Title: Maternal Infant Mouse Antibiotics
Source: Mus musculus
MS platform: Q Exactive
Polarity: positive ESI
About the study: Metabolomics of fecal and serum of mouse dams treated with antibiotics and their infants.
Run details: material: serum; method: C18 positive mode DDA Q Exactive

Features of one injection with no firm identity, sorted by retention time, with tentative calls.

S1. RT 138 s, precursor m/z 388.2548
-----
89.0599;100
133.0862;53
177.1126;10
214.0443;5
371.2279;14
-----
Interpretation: Likely Octaethylene glycol, OCCOCCOCCOCCOCCOCCOCCOCCO (C16H34O9, [M+NH4]+). Class: Organooxygen compounds. (p = 0.89).
Candidates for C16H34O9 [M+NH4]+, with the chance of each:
  Octaethylene glycol, OCCOCCOCCOCCOCCOCCOCCOCCO 0.89
  other 0.11
Annotated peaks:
  89.0599 = C4H9O2+ from *CCOCCO
  133.0862 = C6H13O3+ from *CCOCCOCCO
  177.1126 = C8H17O4+ from *CCOCCOCCOCCO
  371.2279 = C16H35O9+ (NH3 lost)

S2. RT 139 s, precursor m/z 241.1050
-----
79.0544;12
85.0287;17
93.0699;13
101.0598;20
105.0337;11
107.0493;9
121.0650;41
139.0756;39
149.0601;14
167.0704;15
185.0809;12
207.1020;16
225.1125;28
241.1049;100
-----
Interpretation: [M+Na]+ of C10H18O5; a weak lead is 4-hydroxydecanedioic acid, O=C(O)CCCCCC(O)CCC(=O)O or something close to it. Class: Hydroxy acids and derivatives. This ion alone may not settle the call. (p = 0.63).
Annotated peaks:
  79.0544 = C6H7+
  85.0287 = C4H5O2+
  93.0699 = C7H9+
  101.0598 = C5H9O2+
  105.0337 = C7H5O+
  107.0493 = C7H7O+
  121.0650 = C8H9O+
  139.0756 = C8H11O2+
  149.0601 = C9H9O2+ (CH9NaO3 lost)
  167.0704 = C9H11O3+ (CH7NaO2 lost)
  185.0809 = C9H13O4+ (CH5NaO lost)
  241.1049 = precursor

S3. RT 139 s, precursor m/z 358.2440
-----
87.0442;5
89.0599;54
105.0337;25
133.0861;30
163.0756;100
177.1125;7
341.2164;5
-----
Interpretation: Tentatively COCCOCCOCCOCCOCCOCCOCCO (C15H32O8, [M+NH4]+). Class: Organooxygen compounds. (p = 0.67).
Candidates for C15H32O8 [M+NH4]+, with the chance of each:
  COCCOCCOCCOCCOCCOCCOCCO 0.67
  other 0.33
Annotated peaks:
  87.0442 = C4H7O2+
  89.0599 = C4H9O2+
  105.0337 = C7H5O+
  133.0861 = C6H13O3+
  163.0756 = C10H11O2+
  177.1125 = C8H17O4+

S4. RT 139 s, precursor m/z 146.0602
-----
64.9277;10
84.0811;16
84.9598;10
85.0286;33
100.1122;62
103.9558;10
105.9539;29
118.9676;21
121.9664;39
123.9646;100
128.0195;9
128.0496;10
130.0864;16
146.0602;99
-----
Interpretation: Tentative composition C9H8NO+. This scan alone may not settle the call. Some main peaks are unassigned, so the spectrum may be mixed.

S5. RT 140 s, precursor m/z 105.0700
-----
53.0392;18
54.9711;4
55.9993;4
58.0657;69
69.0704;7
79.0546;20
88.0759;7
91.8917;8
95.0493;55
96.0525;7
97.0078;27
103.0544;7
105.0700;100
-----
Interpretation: Composition C8H9+; not identified further.

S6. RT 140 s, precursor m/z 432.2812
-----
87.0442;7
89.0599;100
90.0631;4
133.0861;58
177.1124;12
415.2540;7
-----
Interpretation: Likely Nonaethylene glycol, OCCOCCOCCOCCOCCOCCOCCOCCOCCO (C18H38O10, [M+NH4]+). Class: Organooxygen compounds. (p = 0.87).
Candidates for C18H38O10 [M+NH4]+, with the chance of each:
  Nonaethylene glycol, OCCOCCOCCOCCOCCOCCOCCOCCOCCO 0.87
  other 0.13
Annotated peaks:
  87.0442 = C4H7O2+
  89.0599 = C4H9O2+ from *CCOCCO
  133.0861 = C6H13O3+ from *CCOCCOCCO
  177.1124 = C8H17O4+ from *CCOCCOCCOCCO
  415.2540 = C18H39O10+ (NH3 lost)

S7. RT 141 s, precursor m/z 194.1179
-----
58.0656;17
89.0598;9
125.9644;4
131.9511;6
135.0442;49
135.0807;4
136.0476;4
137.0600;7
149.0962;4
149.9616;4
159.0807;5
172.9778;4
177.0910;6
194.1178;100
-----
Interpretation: Tentative composition C11H16NO2+. (p = 0.66).
Candidates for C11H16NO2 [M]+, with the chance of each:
  (3-carboxyphenyl)methyl-trimethylazanium, C[N+](C)(C)Cc1cccc(C(=O)O)c1 0.35
  (4-carboxyphenyl)methyl-trimethylazanium, C[N+](C)(C)Cc1ccc(C(=O)O)cc1 0.05
  other 0.60
Annotated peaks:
  58.0656 = C3H8N+
  135.0442 = C8H7O2+ (C3H9N lost)
  135.0807 = C9H11O+ (C2H5NO lost)
  137.0600 = C8H9O2+ (C3H7N lost)
  149.0962 = C10H13O+ (CH3NO lost)
  159.0807 = C11H11O+ (H2O + NH3 lost)
  177.0910 = C11H13O2+ (NH3 lost)
  194.1178 = precursor

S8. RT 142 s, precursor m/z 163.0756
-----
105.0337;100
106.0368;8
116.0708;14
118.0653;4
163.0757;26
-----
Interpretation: C10H11O2+; most likely C10H10O2 as [M+H]+. No structure assigned. This scan alone may not settle the call. (p = 0.93).
Candidates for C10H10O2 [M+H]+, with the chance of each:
  Allyl benzoate, C=CCOC(=O)c1ccccc1 0.09
  3-methyl-2,4-benzodioxepine, CC1OC=c2ccccc2=CO1 0.06
  Benzoylacetone, CC(=O)CC(=O)c1ccccc1 0.04
  other 0.81
Annotated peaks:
  105.0337 = C7H5O+ (C3H6O lost)
  163.0757 = precursor
